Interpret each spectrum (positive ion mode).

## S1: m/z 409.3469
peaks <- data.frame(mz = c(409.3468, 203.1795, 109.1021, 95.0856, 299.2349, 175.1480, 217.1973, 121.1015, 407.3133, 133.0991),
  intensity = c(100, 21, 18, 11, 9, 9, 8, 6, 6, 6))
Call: The ion is C29H45O+. This scan alone may not settle the call. Retention time: 10.3 min.

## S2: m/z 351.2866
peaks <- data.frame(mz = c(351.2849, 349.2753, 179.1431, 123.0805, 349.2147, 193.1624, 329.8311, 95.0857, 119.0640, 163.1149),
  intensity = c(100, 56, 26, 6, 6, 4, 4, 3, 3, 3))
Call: The ion is C20H40NaO3+. This ion alone may not settle the call. Retention time: 10.4 min.

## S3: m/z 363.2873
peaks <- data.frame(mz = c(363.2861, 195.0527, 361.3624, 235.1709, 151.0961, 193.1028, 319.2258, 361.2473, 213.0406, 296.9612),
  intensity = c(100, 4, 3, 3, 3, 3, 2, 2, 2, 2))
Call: Best ion formula, uncertain: C21H40NaO3+. This ion alone may not settle the call. Retention time: 10.4 min.

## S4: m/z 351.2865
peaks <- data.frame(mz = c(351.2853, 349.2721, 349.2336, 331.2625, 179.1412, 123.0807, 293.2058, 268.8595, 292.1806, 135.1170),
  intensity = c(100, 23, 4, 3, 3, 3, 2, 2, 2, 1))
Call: The ion is C20H40NaO3+. This ion alone may not settle the call. Retention time: 10.4 min.

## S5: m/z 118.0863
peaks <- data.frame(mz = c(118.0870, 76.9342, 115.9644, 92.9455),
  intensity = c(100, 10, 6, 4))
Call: Best ion formula, uncertain: C5H12NO2+. Retention time: 10.6 min.

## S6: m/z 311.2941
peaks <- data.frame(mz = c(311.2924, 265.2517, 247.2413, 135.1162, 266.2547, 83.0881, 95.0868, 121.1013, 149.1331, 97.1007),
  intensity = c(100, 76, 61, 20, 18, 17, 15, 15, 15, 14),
  ion = c("precursor", "C18H33O+ loss of C2H6O", "C18H31+ loss of C2H8O2", "C10H15+", NA, NA, NA, "C9H13+", "C11H17+", "C7H13+"))
Call: Likely the lipid FA 18:1 ethyl ester (C20H38O2, [M+H]+). This scan alone may not settle the call. (p = 0.82). Retention time: 10.4 min.

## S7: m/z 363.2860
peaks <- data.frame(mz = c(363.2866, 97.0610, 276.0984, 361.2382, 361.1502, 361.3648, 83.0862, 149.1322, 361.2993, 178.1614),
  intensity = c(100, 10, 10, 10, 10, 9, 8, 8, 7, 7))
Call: Best ion formula, uncertain: C21H40NaO3+. This ion alone may not settle the call. Retention time: 10.6 min.

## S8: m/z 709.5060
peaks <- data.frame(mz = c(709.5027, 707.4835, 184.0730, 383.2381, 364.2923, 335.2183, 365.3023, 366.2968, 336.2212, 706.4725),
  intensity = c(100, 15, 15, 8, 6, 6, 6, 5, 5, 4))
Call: No annotation. Retention time: 10.6 min.

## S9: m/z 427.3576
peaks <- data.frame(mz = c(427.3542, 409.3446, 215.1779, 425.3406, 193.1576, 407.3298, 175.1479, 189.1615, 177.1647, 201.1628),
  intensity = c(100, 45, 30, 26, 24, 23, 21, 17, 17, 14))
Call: The ion is C29H47O2+. This scan alone may not settle the call. Retention time: 10.4 min.

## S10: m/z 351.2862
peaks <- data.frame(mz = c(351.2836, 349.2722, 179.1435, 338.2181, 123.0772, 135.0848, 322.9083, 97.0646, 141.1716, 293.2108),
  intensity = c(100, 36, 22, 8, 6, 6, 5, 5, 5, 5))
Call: Low-mass fragments fit 97.0646 C6H9O+. Retention time: 10.4 min.

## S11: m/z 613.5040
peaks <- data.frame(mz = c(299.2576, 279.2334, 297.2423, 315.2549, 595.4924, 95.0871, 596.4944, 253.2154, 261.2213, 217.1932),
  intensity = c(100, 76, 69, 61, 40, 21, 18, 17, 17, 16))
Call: Best ion formula, uncertain: C36H69O7+. This ion alone may not settle the call. Retention time: 10.4 min.

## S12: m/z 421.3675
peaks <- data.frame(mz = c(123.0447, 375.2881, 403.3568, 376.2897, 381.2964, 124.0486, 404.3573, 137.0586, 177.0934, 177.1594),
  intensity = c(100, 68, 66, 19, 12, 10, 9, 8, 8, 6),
  ion = c("C7H7O2+", NA, "C27H47O2+ loss of H2O", NA, NA, NA, NA, "C8H9O2+", NA, NA))
Call: The ion is C27H49O3+. This scan alone may not settle the call. (p = 0.96). Retention time: 10.5 min.
Possible structures for C27H48O3 [M+H]+ (probability): Cholestane-3,5,6-triol, CC(C)CCCC(C)C1CCC2C3CC(O)C4(O)CC(O)CCC4(C)C3CCC12C 0.42; none of these 0.58

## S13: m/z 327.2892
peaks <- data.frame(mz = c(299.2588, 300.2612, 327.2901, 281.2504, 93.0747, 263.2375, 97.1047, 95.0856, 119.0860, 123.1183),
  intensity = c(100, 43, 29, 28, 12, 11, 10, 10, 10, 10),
  ion = c("C18H35O3+ loss of C2H4", NA, "precursor", NA, NA, "C18H31O+ loss of C2H8O2", NA, "C7H11+", "C9H11+", NA))
Call: Best ion formula, uncertain: C20H39O3+. (p = 0.83). Retention time: 10.6 min.
Possible structures for C20H38O3 [M+H]+ (probability): ethyl 12-oxooctadecanoate, CCCCCCC(=O)CCCCCCCCCCC(=O)OCC 0.05; ethyl 8-oxooctadecanoate, CCCCCCCCCCC(=O)CCCCCCC(=O)OCC 0.05; ethyl 7-oxooctadecanoate, CCCCCCCCCCCC(=O)CCCCCC(=O)OCC 0.04; ethyl 10-oxooctadecanoate, CCCCCCCCC(=O)CCCCCCCCC(=O)OCC 0.04; none of these 0.82

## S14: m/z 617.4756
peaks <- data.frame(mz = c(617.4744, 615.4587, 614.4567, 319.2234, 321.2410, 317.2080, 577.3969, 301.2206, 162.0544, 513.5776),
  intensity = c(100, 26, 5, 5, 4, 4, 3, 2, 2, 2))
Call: Best ion formula, uncertain: C36H66NaO6+. This scan alone may not settle the call. Retention time: 10.5 min.

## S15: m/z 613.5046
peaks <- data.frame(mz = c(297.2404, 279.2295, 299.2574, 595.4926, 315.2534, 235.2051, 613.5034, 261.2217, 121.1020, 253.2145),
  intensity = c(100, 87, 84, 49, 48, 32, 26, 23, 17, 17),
  ion = c("C18H33O3+", NA, "C18H35O3+", "C36H67O6+ loss of H2O", "C18H35O4+", "C16H27O+", "precursor", "C18H29O+", NA, NA))
Call: Best ion formula, uncertain: C36H69O7+. Retention time: 10.4 min.

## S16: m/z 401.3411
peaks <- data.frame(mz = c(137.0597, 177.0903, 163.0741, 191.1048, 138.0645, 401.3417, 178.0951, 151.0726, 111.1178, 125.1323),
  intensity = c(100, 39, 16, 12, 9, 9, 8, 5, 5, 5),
  ion = c("C8H9O2+", "C11H13O2+", "C10H11O2+", NA, NA, "precursor", NA, NA, NA, "C9H17+"))
Call: The ion is C27H45O2+. This scan alone may not settle the call. (p = 0.94). Retention time: 10.3 min.
Possible structures for C27H44O2 [M+H]+ (probability): CC(=CCCC(C)CCCC1(C)CCc2cc(O)cc(C)c2O1)CCCC(C)C 0.06; CC(C)=CCCC(C)CCCC(C)CCCC1(C)CCc2cc(O)cc(C)c2O1 0.06; CC(=CCCC1(C)CCc2cc(O)cc(C)c2O1)CCCC(C)CCCC(C)C 0.03; none of these 0.85

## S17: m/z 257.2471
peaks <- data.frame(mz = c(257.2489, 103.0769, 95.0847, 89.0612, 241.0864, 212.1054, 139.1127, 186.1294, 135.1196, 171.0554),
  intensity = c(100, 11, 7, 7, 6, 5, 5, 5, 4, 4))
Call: Unknown. Retention time: 10.3 min.

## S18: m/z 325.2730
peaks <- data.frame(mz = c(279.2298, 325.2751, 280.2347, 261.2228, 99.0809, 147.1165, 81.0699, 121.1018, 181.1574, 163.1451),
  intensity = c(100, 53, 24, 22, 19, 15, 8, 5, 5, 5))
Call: Low-mass fragments fit 99.0809 C6H11O+, 81.0699 C6H9+. Retention time: 10.3 min.

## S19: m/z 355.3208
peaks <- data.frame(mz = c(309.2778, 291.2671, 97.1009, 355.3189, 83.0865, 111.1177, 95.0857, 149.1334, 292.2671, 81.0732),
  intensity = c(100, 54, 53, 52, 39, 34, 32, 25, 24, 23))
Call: The ion is C22H43O3+. Retention time: 10.6 min.

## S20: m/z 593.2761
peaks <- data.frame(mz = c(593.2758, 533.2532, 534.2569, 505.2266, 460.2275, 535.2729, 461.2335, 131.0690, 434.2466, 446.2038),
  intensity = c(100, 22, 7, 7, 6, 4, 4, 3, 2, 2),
  ion = c("precursor", "C33H33N4O3+ loss of C2H4O2", NA, NA, "C32H30NO2+", NA, "C30H29N4O+", NA, "C31H32NO+", NA))
Call: Best ion formula, uncertain: C35H37N4O5+. This scan alone may not settle the call. (p = 0.78). Retention time: 10.4 min.

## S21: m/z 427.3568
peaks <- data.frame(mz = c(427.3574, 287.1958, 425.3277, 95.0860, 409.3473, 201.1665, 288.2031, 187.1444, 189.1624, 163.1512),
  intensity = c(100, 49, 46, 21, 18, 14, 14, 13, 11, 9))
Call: Best ion formula, uncertain: C29H47O2+. Retention time: 10.3 min.

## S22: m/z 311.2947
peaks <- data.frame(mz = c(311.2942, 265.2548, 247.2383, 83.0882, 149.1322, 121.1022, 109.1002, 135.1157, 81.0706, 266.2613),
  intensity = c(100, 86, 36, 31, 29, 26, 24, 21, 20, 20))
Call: The ion is C20H39O2+. Retention time: 10.4 min.

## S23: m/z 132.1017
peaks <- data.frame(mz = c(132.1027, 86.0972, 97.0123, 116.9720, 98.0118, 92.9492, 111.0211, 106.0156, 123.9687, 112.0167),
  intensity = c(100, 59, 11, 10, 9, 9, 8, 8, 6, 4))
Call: The ion is C6H14NO2+. This scan alone may not settle the call. Retention time: 10.6 min.

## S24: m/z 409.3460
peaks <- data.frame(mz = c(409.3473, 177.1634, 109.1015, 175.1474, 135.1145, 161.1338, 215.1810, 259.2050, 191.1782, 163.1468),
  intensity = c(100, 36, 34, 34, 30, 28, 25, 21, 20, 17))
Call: Best ion formula, uncertain: C29H45O+. Retention time: 10.5 min.

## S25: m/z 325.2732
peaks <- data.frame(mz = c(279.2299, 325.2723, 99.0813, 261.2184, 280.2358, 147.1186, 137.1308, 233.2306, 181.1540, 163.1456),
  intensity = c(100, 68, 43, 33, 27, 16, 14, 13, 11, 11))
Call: The ion is C20H37O3+. This scan alone may not settle the call. Retention time: 10.3 min.

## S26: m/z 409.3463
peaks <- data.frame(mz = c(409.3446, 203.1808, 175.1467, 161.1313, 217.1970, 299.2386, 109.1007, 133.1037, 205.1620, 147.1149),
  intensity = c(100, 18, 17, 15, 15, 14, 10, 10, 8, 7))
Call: Best ion formula, uncertain: C29H45O+. Retention time: 10.3 min.

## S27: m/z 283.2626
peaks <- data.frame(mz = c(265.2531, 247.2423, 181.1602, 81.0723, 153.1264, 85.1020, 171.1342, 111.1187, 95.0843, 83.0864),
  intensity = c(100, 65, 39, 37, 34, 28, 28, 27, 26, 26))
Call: The ion is C18H35O2+. Retention time: 10.5 min.

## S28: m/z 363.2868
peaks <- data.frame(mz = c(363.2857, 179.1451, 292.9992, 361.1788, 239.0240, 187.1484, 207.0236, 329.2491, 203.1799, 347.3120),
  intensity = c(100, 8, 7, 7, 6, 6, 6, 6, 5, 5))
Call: The ion is C21H40NaO3+. This ion alone may not settle the call. Retention time: 10.4 min.

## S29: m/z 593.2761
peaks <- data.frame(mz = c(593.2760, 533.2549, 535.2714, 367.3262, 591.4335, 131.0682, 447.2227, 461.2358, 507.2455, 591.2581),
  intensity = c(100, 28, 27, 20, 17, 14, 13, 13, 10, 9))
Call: Best ion formula, uncertain: C35H37N4O5+. This scan alone may not settle the call. Retention time: 10.4 min.

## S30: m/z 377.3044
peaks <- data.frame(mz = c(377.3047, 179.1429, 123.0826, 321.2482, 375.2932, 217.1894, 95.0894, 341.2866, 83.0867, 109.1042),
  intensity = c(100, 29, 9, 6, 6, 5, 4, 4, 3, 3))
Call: The ion is C24H41O3+. Retention time: 10.5 min.

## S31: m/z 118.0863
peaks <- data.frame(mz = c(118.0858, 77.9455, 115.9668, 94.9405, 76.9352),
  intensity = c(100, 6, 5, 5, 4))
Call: Best ion formula, uncertain: C5H12NO2+. Retention time: 10.6 min.

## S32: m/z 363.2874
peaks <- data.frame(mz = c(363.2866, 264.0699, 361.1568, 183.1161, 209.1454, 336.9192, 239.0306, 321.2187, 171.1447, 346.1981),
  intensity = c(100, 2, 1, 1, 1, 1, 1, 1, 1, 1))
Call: Best ion formula, uncertain: C21H40NaO3+. This ion alone may not settle the call. Retention time: 10.5 min.

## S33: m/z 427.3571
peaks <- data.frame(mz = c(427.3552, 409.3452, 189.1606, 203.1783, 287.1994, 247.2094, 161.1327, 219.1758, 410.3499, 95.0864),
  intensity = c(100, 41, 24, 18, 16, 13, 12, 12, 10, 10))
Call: The ion is C29H47O2+. This scan alone may not settle the call. Retention time: 10.3 min.

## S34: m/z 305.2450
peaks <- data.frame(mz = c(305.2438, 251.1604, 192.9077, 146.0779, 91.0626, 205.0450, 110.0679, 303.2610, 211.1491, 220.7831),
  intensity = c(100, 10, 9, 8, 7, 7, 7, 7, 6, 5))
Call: The ion is C18H34NaO2+. This ion alone may not settle the call. Retention time: 10.5 min.

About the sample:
Organism: Mus musculus
Mass spectrometer: maXis
Preparation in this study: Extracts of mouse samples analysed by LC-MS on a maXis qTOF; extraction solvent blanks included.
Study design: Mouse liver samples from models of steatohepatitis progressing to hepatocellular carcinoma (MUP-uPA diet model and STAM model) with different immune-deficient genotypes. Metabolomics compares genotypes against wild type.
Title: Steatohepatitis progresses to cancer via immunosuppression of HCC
Keywords: HCC, NAFLD, NASH
MassIVE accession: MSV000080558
